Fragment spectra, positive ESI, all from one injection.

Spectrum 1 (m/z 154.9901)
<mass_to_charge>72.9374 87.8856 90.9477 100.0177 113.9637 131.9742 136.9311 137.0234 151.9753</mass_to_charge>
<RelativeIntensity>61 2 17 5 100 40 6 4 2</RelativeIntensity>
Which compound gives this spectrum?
Likely inorganic or metal-containing ion. Observed at 1.7 min.

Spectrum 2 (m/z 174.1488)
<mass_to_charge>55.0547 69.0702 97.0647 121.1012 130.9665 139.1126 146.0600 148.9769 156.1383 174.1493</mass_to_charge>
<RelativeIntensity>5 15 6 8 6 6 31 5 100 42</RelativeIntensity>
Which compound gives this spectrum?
[M+H]+ of C9H19NO2; best candidate, uncertain: 9-aminononanoic acid, NCCCCCCCCC(=O)O. Observed at 1.8 min.
Peaks:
174.1493 precursor
156.1383 C9H18NO+ (H2O lost)
139.1126 C9H15O+ (H2O + NH3 lost)
121.1012 C9H13+ (2 H2O + NH3 lost)
97.0647 C6H9O+ (C3H11NO lost)
69.0702 C5H9+
55.0547 C4H7+
Possible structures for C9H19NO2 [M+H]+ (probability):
9-aminononanoic acid, NCCCCCCCCC(=O)O, p=0.64
other, p=0.36

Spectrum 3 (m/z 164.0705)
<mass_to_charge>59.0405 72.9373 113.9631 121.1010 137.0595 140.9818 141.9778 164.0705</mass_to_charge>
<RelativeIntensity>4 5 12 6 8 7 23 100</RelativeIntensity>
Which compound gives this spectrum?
Ion formula C9H10NO2+; adduct and structure open. A better scan would help confirm this. Observed at 1.9 min.

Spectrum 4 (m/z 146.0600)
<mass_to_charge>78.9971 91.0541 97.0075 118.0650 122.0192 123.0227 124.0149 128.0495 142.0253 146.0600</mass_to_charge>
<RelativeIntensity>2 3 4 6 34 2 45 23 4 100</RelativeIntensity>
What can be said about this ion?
Ion formula C9H8NO+; adduct and structure open. Observed at 2.0 min.

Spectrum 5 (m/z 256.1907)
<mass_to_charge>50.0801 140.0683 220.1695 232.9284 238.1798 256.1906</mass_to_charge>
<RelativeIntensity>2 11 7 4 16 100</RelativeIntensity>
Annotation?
Best ion formula, uncertain: C14H26NO3+. Observed at 2.0 min.
Peaks:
256.1906 precursor
238.1798 C14H24NO2+ (H2O lost)
220.1695 C14H22NO+ (2 H2O lost)

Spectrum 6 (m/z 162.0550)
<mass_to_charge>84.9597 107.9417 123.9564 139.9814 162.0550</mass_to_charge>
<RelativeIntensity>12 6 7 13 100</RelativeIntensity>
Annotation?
Best ion formula, uncertain: C9H8NO2+. A better scan would help confirm this. Observed at 2.1 min.

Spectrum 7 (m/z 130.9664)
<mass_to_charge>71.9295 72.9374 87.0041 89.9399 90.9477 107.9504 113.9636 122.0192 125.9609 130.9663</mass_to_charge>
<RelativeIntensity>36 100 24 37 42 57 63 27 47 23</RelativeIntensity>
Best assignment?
Likely inorganic or metal-containing ion. Observed at 2.1 min.

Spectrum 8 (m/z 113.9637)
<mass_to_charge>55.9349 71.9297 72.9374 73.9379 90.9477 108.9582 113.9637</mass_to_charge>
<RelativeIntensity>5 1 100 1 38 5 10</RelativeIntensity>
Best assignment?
Likely inorganic or metal-containing ion. Observed at 2.1 min.

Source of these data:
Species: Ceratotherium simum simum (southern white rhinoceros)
Acquired on: Q Exactive
Study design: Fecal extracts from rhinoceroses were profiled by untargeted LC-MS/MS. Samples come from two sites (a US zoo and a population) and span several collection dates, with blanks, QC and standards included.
Latitude and longitude as deposited: 32.88 N, 117.23 W
Sex: female
Health: healthy
Extract: methanol-water (1:1)
Method: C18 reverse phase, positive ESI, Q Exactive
Material: feces
Setting: zoo
Study: SD Zoo - Rhino fecal samples 2019
Keywords: Rhino, fecal
